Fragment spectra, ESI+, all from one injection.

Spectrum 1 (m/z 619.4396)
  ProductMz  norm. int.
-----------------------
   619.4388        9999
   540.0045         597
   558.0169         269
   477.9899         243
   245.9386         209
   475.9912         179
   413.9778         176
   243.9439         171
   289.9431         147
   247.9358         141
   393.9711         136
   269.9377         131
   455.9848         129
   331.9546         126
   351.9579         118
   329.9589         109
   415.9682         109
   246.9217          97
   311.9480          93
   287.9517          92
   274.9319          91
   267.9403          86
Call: Best ion formula, uncertain: C31H64NaO10+. Another ion of the same compound would help confirm this. tR 6.5 min.

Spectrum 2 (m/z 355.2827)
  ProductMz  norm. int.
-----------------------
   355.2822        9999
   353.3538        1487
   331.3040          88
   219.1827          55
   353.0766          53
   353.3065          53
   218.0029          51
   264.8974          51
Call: Best ion formula, uncertain: C21H39O4+. This scan alone may not settle the call. tR 6.6 min.

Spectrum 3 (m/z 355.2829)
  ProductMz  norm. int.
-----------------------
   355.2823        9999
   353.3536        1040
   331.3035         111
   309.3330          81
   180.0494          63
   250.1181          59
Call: Best ion formula, uncertain: C21H39O4+. This scan alone may not settle the call. tR 6.6 min.

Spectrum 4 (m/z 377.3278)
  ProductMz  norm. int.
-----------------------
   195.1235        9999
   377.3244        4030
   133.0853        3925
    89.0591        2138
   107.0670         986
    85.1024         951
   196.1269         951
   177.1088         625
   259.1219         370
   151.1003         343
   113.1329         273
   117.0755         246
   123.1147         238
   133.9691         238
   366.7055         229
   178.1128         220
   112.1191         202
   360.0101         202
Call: Best ion formula, uncertain: C21H45O5+. This scan alone may not settle the call. tR 6.6 min.

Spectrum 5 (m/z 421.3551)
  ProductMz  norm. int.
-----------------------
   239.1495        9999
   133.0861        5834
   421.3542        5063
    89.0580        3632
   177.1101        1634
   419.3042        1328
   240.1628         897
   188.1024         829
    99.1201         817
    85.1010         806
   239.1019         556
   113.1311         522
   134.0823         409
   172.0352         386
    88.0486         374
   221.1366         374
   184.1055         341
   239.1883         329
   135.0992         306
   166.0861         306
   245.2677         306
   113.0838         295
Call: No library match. Formula: undetermined. Small ions: 133.0861 C6H13O3+, 85.1010 C6H13+. Often a marker: 133.0861 (polyethylene glycol unit); isomers are possible. tR 6.6 min.

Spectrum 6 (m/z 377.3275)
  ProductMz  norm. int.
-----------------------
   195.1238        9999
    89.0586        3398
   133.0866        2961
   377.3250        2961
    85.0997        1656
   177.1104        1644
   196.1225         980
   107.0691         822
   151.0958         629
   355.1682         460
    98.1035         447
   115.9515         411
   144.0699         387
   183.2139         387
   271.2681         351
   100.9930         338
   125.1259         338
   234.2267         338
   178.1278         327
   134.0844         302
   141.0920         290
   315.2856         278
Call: Best ion formula, uncertain: C21H45O5+. This scan alone may not settle the call. tR 6.6 min.

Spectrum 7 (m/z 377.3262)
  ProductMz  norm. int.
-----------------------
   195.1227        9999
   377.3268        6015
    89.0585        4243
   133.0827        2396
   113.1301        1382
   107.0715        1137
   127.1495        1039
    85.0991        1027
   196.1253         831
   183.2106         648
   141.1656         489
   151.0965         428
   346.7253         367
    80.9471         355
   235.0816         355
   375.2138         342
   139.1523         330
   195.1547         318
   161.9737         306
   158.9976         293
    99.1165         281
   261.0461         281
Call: Best ion formula, uncertain: C21H45O5+. This scan alone may not settle the call. tR 6.6 min.

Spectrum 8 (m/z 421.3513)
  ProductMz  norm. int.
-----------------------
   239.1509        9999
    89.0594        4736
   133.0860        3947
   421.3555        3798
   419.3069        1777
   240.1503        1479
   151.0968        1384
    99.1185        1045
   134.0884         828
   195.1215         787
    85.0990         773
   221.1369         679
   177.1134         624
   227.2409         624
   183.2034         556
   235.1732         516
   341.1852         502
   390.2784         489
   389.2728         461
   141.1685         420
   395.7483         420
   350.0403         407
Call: The ion is C23H49O6+. This scan alone may not settle the call. tR 6.6 min.

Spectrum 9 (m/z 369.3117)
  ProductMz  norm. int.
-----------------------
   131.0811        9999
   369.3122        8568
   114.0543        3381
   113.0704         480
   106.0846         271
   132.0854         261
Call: Ion C21H41N2O3+, likely [M+H]+ of C21H40N2O3; structure open. Estimated probability 0.79. tR 6.7 min.
Annotated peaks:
369.3122 C21H41N2O3+ precursor
131.0811 C5H11N2O2+
114.0543 C5H8NO2+
113.0704 C5H9N2O+
Candidates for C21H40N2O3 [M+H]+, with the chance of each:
CCCCCCCCCCCCCCCC(=O)NCCN1CCOC1=O (in silico) (19%)
not listed (81%)

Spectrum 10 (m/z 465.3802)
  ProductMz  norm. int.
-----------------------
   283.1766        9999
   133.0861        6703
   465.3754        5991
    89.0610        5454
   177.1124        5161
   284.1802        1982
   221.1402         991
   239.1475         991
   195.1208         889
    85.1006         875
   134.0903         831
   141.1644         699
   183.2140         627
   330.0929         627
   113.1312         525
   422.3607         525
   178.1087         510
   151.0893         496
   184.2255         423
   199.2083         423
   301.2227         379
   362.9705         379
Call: Best ion formula, uncertain: C25H53O7+. This scan alone may not settle the call. tR 6.7 min.

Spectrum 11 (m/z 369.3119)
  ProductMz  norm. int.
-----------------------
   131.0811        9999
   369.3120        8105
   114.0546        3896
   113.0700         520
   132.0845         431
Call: Ion C21H41N2O3+, likely [M+H]+ of C21H40N2O3; structure open. Estimated probability 0.79. tR 6.7 min.
Annotated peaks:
369.3120 C21H41N2O3+ precursor
131.0811 C5H11N2O2+
114.0546 C5H8NO2+
113.0700 C5H9N2O+
Candidates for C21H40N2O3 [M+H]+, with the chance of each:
CCCCCCCCCCCCCCCC(=O)NCCN1CCOC1=O (in silico) (19%)
not listed (81%)

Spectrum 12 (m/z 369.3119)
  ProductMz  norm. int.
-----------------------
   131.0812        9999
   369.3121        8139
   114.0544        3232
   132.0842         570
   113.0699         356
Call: Ion C21H41N2O3+, likely [M+H]+ of C21H40N2O3; structure open. Estimated probability 0.79. tR 6.7 min.
Annotated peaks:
369.3121 C21H41N2O3+ precursor
131.0812 C5H11N2O2+
114.0544 C5H8NO2+
Candidates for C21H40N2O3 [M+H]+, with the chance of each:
CCCCCCCCCCCCCCCC(=O)NCCN1CCOC1=O (in silico) (19%)
not listed (81%)

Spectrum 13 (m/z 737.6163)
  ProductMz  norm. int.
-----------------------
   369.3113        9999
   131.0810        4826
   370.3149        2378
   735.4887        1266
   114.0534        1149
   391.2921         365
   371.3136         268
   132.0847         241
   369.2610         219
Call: Best ion formula, uncertain: C42H81N4O6+. Estimated probability 0.87. tR 6.7 min.
Annotated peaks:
369.3113 C21H41N2O3+
131.0810 C5H11N2O2+

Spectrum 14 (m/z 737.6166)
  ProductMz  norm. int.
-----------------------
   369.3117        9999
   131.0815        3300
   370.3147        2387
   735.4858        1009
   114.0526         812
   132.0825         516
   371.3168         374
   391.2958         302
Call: Best ion formula, uncertain: C42H81N4O6+. Estimated probability 0.87. tR 6.7 min.
Annotated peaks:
369.3117 C21H41N2O3+
131.0815 C5H11N2O2+

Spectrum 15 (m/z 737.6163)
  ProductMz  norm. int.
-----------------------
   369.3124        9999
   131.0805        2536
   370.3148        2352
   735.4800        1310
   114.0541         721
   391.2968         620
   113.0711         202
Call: Best ion formula, uncertain: C42H81N4O6+. Estimated probability 0.87. tR 6.7 min.
Annotated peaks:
369.3124 C24H39N3+•
131.0805 C5H11N2O2+
114.0541 C5H8NO2+
